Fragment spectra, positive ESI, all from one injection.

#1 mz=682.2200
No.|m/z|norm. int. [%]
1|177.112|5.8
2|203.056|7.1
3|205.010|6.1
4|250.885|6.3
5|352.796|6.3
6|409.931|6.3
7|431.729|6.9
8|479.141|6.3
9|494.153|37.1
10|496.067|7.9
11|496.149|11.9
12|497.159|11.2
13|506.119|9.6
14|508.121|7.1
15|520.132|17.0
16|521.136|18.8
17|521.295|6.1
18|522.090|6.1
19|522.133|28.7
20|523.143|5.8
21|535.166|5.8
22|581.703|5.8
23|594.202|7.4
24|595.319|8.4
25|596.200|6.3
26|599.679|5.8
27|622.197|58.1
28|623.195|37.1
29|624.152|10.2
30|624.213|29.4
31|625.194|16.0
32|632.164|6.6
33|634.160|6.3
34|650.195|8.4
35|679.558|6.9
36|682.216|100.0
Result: Mass differences fit CH4O to 650.195, C2H4O2 to 622.197, C8H13NO5 to 479.141. It comes off at 11.5 min.

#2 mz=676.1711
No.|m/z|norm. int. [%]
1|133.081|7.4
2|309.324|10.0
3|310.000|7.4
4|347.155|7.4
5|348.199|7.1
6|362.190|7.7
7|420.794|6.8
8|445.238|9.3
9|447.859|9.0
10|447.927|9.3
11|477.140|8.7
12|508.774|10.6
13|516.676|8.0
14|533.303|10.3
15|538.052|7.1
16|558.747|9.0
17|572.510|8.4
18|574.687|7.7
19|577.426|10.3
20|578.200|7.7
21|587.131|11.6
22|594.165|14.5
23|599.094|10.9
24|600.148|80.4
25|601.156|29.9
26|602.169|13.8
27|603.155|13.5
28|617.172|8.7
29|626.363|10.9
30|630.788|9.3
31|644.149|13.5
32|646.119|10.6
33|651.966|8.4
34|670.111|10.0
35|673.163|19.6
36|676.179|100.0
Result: Mass differences fit C2H2O3 to 602.169. Ranked ion formulas (unconfirmed): C27H34NO19+ (52% of fragment height). It comes off at 10.1 min.

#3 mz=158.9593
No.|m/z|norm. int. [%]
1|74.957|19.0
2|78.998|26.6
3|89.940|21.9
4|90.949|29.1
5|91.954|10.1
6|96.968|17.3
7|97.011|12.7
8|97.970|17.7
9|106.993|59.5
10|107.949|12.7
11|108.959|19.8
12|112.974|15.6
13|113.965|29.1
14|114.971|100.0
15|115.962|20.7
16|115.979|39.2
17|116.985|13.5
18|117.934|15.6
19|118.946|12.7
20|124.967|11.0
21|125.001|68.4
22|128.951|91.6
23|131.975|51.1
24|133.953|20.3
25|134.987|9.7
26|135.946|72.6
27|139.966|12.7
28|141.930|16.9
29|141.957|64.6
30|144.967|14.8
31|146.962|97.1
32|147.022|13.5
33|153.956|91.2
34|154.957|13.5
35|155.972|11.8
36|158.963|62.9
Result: Likely inorganic or metal-containing ion. It comes off at 15.0 min.

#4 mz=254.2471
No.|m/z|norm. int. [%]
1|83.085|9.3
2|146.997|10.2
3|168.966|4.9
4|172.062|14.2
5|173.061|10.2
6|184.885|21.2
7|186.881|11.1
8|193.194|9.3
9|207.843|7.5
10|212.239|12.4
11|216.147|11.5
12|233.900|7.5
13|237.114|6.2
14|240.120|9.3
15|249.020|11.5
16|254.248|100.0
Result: Ion formula probably C16H32NO+. A better scan would help confirm this. It comes off at 12.6 min.

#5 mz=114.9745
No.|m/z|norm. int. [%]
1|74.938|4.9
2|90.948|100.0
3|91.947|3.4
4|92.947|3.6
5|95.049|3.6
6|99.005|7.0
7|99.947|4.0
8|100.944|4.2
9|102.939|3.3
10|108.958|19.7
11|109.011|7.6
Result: Likely inorganic or metal-containing ion. It comes off at 15.0 min.

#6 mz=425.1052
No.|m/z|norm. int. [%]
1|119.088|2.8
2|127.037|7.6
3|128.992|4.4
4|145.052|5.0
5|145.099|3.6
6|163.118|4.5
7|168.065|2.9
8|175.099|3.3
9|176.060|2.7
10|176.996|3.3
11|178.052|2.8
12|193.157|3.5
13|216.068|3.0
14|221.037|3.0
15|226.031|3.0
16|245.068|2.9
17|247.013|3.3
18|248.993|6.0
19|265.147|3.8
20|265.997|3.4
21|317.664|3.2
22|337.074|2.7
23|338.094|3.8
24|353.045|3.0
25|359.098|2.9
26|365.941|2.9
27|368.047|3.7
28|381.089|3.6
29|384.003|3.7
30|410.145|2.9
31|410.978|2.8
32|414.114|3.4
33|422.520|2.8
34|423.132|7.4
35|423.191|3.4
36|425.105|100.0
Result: The ion is C17H22NaO11+. This ion alone may not settle the call. It comes off at 1.5 min.

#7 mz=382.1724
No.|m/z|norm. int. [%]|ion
1|85.029|2.4|
2|90.056|9.2|C3H8NO2+
3|101.059|2.4|
4|108.048|2.2|
5|109.065|2.6|
6|111.115|2.5|
7|116.035|4.5|C4H6NO3+
8|124.073|2.6|
9|125.094|2.3|
10|147.046|4.0|
11|148.052|2.3|
12|174.059|2.6|
13|184.096|5.2|C9H14NO3+
14|202.106|10.8|C9H16NO4+
15|203.070|2.4|
16|203.106|2.7|
17|207.017|3.1|
18|220.119|100.0|C9H18NO5+
19|221.118|11.0|C13H17O3+
20|221.949|2.6|
21|226.086|2.7|
22|231.147|2.7|
23|234.032|2.3|
24|240.114|3.3|
25|240.989|2.3|
26|249.153|2.2|
27|252.069|3.2|
28|255.196|2.7|
29|261.009|2.6|
30|265.939|2.7|
31|270.046|2.2|
32|280.016|3.1|
33|295.056|3.1|
34|322.124|3.2|
35|327.884|2.5|
36|362.247|7.5|
Result: Tentatively CC(C)(COC1OC(CO)C(O)C(O)C1O)C(O)C(=O)NCCC(=O)O or a related isomer (C15H27NO10, [M+H]+). Class: Fatty Acyls. It comes off at 1.2 min.
Chance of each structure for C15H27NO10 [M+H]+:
CC(C)(COC1OC(CO)C(O)C(O)C1O)C(O)C(=O)NCCC(=O)O (0.22)
not listed (0.78)

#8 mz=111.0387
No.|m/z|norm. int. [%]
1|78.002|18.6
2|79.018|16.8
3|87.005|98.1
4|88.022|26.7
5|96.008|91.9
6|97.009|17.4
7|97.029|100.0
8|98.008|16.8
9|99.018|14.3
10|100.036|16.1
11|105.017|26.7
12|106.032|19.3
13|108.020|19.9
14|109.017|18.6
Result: Unknown. It comes off at 7.5 min.

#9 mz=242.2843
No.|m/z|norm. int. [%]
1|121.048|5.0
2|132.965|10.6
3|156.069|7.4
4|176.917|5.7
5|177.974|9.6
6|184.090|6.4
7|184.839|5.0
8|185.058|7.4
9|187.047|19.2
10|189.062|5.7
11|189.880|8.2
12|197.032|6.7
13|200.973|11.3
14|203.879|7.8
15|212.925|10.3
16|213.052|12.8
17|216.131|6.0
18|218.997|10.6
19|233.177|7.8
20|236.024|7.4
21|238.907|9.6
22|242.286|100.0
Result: Ion formula probably C16H36N+. It comes off at 10.6 min.

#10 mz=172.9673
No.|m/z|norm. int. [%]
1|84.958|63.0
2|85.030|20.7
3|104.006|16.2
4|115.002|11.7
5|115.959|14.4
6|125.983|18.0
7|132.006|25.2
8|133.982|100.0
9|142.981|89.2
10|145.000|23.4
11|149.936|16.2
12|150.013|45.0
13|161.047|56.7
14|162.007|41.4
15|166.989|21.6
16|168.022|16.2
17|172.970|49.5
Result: No annotation. It comes off at 0.8 min.

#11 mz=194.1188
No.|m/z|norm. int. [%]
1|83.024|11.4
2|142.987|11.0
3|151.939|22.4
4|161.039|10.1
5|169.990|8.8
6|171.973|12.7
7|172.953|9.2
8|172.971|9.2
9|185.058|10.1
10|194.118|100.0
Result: Ion formula probably C11H16NO2+. A better scan would help confirm this. It comes off at 8.8 min.

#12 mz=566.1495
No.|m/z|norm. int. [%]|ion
1|145.045|5.3|
2|161.061|5.3|
3|174.136|5.7|
4|187.038|5.3|C11H7O3+
5|205.013|5.5|
6|264.939|5.5|
7|270.040|5.5|C14H8NO5+
8|285.063|8.5|
9|286.031|6.0|
10|301.064|13.4|
11|303.076|11.7|
12|317.053|5.7|
13|318.064|11.0|C8H16NO12+
14|318.099|100.0|C16H16NO6+
15|319.102|9.3|
16|320.101|8.1|
17|337.106|38.6|C20H17O5+
18|343.117|5.5|C19H19O6+
19|390.382|5.9|
20|412.150|5.5|
21|417.160|9.3|
22|424.251|5.9|
23|437.159|5.7|
24|481.679|8.5|
25|482.210|5.7|
26|485.087|10.6|
27|489.147|5.7|
28|500.743|5.5|
29|507.513|6.0|
30|513.493|5.5|
31|526.159|9.1|
32|545.239|6.2|
33|547.252|10.8|
34|558.659|8.1|
35|563.243|6.6|
36|566.147|47.4|C25H28NO14+ precursor
Result: Ion formula probably C25H28NO14+. A better scan would help confirm this. It comes off at 3.8 min.

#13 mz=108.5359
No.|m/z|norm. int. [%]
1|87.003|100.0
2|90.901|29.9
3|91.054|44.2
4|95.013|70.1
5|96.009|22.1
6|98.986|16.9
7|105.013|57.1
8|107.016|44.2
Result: Unassigned. It comes off at 8.0 min.

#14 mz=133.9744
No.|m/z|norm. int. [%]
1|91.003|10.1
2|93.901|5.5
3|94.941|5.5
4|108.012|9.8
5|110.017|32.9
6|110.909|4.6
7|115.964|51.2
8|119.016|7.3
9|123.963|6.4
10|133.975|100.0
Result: Likely inorganic or metal-containing ion. It comes off at 12.2 min.

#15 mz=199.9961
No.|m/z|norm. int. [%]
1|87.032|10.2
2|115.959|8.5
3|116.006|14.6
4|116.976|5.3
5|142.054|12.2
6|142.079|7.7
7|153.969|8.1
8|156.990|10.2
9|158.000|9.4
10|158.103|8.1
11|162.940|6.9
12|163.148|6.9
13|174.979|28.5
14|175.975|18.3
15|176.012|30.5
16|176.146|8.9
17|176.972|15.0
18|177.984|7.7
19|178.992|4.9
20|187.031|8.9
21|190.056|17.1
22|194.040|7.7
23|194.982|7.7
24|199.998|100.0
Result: Mass differences fit HNCO to 156.990. It comes off at 6.7 min.

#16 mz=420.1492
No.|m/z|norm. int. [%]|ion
1|81.069|13.6|C6H9+
2|85.027|12.7|C4H5O2+
3|105.014|19.0|
4|107.048|39.8|C7H7O+
5|113.034|14.9|
6|141.018|25.3|C6H5O4+
7|145.028|26.2|C9H5O2+
8|145.046|16.7|
9|153.052|17.2|
10|155.038|12.2|
11|173.130|13.6|
12|175.113|20.8|C12H15O+
13|177.054|49.8|C10H9O3+
14|180.112|12.7|
15|203.109|13.6|
16|209.081|97.3|C11H13O4+
17|210.085|15.8|
18|211.084|15.8|
19|221.123|14.0|
20|221.820|12.7|
21|227.093|100.0|
22|228.094|40.3|
23|230.077|13.6|
24|239.049|13.1|
25|239.129|60.2|C13H19O4+
26|240.161|15.4|C13H22NO3+
27|243.036|15.4|C6H11O10+
28|257.042|15.8|C14H9O5+
29|257.136|12.2|C13H21O5+
30|301.982|18.1|
31|334.077|18.6|C12H16NO10+ loss of C5H10O
32|338.141|13.6|C13H24NO9+ loss of C4H2O2
33|369.364|14.5|
34|395.008|14.0|
35|404.073|15.8|
36|412.227|14.5|
Result: The ion is C17H26NO11+. A better scan would help confirm this. It comes off at 1.5 min.

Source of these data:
Source: Citrus sinensis
Instrument: maXis 4G
Preparation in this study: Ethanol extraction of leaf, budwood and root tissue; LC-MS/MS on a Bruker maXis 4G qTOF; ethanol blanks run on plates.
Setting: orchard grove
Health: Survivor
Extract: ethanol
Genotype: rootstock Sour Orange
Disease rating: 1
Material: Leaf
Strain: Parson Brown scion
Study: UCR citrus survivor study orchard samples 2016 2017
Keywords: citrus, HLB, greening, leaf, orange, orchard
